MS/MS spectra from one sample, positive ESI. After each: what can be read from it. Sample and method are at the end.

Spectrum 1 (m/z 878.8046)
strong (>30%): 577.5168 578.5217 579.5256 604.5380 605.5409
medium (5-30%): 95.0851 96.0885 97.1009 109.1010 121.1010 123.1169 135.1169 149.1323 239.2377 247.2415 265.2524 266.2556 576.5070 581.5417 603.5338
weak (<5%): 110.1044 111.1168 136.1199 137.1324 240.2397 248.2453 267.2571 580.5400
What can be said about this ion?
Ion formula probably C55H106NO6+. What was isolated is the M+2 isotope of that ion. Eluted at 1682 s.

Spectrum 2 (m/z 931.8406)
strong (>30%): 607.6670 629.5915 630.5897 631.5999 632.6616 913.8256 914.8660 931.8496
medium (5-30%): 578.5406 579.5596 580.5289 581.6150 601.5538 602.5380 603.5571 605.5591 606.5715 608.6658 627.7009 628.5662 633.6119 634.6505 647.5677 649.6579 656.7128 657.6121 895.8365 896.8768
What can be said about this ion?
Ion formula probably C58H111N2O6+. Another ion of the same compound would help confirm this. Eluted at 1694 s.

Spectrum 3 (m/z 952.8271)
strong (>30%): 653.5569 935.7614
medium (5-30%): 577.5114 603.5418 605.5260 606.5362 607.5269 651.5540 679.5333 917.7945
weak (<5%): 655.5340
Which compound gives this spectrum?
The ion is C61H110NO6+. A better scan would help confirm this. Much of the strong signal is not assigned to this ion. Eluted at 1666 s.

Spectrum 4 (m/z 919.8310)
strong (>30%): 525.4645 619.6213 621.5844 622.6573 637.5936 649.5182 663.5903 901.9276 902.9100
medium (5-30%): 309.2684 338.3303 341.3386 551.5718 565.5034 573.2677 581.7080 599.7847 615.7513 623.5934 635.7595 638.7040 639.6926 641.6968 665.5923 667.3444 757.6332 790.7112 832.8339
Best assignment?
Ion formula probably C57H109N2O6+. What was isolated is the M+2 isotope of that ion. Eluted at 1683 s.

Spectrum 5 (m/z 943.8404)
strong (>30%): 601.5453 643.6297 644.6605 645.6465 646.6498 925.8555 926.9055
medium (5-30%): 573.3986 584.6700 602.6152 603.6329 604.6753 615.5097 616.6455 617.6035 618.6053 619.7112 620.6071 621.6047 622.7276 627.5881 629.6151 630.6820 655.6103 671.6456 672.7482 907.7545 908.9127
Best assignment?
Ion formula probably C59H111N2O6+. Another ion of the same compound would help confirm this. Eluted at 1692 s.

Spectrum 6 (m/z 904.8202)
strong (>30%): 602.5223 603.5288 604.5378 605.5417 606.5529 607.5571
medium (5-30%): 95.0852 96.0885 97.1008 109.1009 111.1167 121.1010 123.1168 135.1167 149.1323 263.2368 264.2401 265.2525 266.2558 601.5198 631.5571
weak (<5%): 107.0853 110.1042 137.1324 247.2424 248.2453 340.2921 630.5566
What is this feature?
Ion formula probably C57H108NO6+. What was isolated is the M+2 isotope of that ion. Eluted at 1684 s.

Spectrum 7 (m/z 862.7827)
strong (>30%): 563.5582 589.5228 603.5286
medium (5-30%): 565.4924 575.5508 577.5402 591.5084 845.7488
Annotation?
The ion is C54H104NO6+. Eluted at 1662 s.

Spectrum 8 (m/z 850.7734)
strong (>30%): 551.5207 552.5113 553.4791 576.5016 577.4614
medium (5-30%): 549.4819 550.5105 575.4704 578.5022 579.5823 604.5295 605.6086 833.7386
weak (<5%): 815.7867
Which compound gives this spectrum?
Ion formula probably C53H102NO6+. What was isolated is the M+2 isotope of that ion. Eluted at 1657 s.

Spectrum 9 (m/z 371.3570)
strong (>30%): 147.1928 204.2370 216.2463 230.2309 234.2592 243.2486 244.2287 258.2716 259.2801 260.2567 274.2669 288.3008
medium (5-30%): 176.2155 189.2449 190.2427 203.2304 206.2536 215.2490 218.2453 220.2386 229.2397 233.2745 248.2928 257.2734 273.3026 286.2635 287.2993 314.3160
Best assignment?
Ion formula probably C27H45+. What was isolated is the M+2 isotope of that ion. Eluted at 1696 s.

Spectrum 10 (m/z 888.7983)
strong (>30%): 589.5904 [C40H77O2+] 591.5187 601.5900 [C41H77O2+] 603.5165 871.7899
weak (<5%): 575.5209 615.5469 853.7964
What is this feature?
Ion formula probably C56H106NO6+. Eluted at 1663 s.

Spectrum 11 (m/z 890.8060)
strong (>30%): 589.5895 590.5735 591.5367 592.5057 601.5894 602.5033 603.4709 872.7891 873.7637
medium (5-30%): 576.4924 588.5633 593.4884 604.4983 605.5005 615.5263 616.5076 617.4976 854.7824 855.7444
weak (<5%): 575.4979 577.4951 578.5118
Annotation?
Ion formula probably C56H106NO6+. What was isolated is the M+2 isotope of that ion. Eluted at 1669 s.

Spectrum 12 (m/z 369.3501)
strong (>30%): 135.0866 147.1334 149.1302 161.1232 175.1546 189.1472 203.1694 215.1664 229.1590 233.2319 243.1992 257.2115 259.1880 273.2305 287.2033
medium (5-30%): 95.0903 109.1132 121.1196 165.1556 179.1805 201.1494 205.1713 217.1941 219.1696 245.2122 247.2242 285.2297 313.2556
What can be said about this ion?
The ion is C27H45+. A better scan would help confirm this. Much of the strong signal is not assigned to this ion. Eluted at 1661 s.

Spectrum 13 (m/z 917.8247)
strong (>30%): 601.5073 [C38H67NO4+•] 602.5690 603.6082 [C41H79O2+] 617.6321 [C41H81N2O+] 618.5428 [C39H72NO4+] 619.6483 [C41H83N2O+] 620.6755 629.6510 630.6151 899.7914 [C57H105NO6+•] 900.8998
medium (5-30%): 589.6270 [C41H81O+] 590.4870 591.5768 592.6151 593.6417 594.5692 595.6623 604.5927 616.7175 633.6413 634.6784 636.8120 881.7770 882.8440 898.7230
weak (<5%): 635.6713 [C43H87O2+] 645.7579
Identity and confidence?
Ion formula probably C57H109N2O6+. A better scan would help confirm this. Eluted at 1685 s.

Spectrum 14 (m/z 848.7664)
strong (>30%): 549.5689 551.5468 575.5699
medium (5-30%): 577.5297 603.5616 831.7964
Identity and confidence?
The ion is C53H102NO6+. A better scan would help confirm this. Eluted at 1657 s.

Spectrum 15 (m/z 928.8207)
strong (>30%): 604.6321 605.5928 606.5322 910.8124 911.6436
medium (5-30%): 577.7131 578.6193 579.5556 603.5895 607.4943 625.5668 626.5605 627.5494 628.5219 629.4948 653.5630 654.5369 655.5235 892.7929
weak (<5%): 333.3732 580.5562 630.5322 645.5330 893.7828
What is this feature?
Ion formula probably C59H108NO6+. What was isolated is the M+2 isotope of that ion. Eluted at 1670 s.

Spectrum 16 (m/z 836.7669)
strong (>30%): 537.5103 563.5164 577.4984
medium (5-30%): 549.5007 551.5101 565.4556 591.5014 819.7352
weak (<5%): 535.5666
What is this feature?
Ion formula probably C52H102NO6+. Eluted at 1663 s.

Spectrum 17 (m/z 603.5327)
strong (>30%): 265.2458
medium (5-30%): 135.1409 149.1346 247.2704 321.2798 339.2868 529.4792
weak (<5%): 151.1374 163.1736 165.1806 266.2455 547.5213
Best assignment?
Ion formula probably C39H71O4+. Much of the strong signal is not assigned to this ion. Eluted at 1678 s.

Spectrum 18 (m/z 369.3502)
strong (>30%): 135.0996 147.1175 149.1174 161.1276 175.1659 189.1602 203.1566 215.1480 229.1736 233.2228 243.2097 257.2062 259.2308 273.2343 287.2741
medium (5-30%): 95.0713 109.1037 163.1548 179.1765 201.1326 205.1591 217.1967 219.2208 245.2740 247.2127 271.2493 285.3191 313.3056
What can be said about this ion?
Ion formula probably C27H45+. A better scan would help confirm this. Much of the strong signal is not assigned to this ion. Eluted at 1686 s.

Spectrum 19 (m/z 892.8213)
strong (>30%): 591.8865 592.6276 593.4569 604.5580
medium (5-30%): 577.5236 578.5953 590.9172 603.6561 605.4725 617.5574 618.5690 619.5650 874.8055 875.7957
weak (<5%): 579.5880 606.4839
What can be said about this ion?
Ion formula probably C56H108NO6+. What was isolated is the M+2 isotope of that ion. Eluted at 1693 s.

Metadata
Source: Homo sapiens
This injection: material: plasma; method: LC-MS positive mode, Orbitrap Velos, CSH column; extract: modified Folch chloroform/methanol
Data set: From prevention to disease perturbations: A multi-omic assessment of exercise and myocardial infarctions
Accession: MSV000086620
